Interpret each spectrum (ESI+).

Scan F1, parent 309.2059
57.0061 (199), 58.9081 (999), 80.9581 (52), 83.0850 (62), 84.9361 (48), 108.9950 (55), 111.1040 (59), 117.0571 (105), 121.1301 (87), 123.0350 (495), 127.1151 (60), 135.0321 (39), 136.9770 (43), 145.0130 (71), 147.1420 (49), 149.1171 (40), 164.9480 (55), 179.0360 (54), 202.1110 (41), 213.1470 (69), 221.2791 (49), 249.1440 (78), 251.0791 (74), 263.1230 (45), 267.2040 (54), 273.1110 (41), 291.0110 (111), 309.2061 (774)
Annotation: Unknown. RT 11.4 min.

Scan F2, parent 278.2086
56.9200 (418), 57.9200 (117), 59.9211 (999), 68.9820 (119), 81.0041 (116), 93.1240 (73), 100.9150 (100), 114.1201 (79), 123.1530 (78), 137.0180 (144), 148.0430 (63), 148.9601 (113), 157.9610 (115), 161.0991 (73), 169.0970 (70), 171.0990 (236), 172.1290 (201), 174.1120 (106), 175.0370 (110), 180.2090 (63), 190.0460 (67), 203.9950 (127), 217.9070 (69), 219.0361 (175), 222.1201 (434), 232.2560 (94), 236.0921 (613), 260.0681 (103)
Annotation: No confident match or formula. RT 11.4 min.

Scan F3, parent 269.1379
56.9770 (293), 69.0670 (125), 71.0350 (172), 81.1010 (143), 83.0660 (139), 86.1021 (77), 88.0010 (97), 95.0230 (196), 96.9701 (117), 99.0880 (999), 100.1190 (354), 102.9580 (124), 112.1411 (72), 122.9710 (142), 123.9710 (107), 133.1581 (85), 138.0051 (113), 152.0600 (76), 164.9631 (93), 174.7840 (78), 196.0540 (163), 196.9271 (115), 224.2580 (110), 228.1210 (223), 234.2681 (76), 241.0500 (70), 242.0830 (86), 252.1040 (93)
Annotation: Not annotated. RT 11.4 min.

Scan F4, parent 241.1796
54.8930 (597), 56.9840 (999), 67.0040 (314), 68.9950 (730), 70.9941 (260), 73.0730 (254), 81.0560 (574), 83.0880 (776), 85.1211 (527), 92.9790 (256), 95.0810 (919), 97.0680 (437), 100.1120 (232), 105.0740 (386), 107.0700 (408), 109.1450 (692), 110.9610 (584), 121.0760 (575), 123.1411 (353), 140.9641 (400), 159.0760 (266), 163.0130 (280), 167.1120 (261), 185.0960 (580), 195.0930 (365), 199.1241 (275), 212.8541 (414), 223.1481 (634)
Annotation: No confident match or formula. RT 11.4 min.

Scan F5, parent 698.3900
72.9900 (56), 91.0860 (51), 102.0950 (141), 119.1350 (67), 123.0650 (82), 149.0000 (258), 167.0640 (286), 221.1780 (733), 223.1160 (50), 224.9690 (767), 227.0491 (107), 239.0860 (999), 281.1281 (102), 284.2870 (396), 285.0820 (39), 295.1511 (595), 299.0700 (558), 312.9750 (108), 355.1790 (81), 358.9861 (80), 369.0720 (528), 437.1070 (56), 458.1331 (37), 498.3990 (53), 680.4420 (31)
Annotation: Unknown. RT 11.5 min.

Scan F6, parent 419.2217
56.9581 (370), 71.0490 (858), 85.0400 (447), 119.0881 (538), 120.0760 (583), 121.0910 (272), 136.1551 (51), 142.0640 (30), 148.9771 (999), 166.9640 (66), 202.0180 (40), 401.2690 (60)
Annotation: Unassigned. RT 11.5 min.

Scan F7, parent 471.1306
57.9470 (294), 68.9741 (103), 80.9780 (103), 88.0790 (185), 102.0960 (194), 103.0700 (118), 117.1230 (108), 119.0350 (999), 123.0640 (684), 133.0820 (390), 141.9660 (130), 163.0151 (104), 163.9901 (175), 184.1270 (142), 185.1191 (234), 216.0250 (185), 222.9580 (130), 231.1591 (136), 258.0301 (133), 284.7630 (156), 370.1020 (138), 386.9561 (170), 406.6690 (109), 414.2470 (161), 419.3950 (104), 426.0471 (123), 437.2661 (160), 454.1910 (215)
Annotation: No confident match or formula. RT 11.5 min.

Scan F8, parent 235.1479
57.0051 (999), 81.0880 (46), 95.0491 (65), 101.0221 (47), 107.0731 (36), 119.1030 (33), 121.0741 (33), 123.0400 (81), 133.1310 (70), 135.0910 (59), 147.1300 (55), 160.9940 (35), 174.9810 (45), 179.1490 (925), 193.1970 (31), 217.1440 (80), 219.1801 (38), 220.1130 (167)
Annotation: Unassigned. RT 11.6 min.

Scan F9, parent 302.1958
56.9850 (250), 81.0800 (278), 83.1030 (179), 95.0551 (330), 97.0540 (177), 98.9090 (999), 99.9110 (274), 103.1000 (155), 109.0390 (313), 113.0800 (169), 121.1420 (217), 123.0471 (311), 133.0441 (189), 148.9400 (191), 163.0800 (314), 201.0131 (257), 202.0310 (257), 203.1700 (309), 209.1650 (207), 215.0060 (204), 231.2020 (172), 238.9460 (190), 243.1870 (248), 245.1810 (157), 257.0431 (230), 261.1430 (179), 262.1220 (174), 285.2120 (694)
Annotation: Not annotated. RT 11.6 min.

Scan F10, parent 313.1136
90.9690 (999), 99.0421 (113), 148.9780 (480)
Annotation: Formula candidates: C15H22ClN2OS+ (63% of fragment height). RT 11.6 min.

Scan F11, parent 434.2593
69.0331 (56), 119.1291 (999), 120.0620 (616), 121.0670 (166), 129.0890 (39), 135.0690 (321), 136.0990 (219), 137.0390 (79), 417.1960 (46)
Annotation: Not annotated. RT 11.6 min.

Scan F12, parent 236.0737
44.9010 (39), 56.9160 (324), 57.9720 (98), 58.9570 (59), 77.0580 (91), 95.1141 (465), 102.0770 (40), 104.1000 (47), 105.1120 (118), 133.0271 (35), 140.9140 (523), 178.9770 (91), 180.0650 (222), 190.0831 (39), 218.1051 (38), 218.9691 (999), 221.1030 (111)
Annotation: Composition C12H14NO2S+; not identified further. A better scan would help confirm this. Some main peaks are unassigned, so the spectrum may be mixed. RT 11.6 min.

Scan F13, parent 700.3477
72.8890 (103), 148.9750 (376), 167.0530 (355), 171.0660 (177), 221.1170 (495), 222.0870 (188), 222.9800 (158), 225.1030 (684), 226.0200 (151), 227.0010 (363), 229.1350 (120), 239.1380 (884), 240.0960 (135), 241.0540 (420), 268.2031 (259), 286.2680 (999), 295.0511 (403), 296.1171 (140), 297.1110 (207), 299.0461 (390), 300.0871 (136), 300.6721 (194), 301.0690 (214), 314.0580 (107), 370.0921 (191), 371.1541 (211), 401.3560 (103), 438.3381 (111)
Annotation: Not annotated. RT 11.6 min.

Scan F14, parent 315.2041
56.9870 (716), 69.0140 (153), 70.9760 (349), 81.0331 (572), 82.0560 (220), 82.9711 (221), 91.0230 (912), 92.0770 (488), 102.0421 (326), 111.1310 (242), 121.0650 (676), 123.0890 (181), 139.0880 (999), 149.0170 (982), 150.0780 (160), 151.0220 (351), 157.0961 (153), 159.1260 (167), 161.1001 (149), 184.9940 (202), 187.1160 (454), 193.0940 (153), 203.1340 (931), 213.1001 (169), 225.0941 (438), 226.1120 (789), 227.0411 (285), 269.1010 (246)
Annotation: Unknown. RT 11.6 min.

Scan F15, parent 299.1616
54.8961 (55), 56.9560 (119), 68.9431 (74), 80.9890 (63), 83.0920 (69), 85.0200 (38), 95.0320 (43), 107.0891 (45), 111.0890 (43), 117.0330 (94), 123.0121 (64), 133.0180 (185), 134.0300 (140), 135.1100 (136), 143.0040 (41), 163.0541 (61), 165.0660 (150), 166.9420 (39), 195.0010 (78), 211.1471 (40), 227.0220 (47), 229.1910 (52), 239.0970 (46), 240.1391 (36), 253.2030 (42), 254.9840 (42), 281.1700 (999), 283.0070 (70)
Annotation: Ion formula probably C17H24NaO3+. This ion alone may not settle the call. Some main peaks are unassigned, so the spectrum may be mixed. RT 11.6 min.

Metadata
Organism: Homo sapiens
Instrument: Orbitrap Eclipse
Preparation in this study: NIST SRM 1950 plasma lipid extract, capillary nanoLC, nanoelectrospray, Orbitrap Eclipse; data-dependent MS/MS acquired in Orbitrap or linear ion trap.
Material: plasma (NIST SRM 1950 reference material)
Method: MS/MS in quadrupole linear ion trap
Project: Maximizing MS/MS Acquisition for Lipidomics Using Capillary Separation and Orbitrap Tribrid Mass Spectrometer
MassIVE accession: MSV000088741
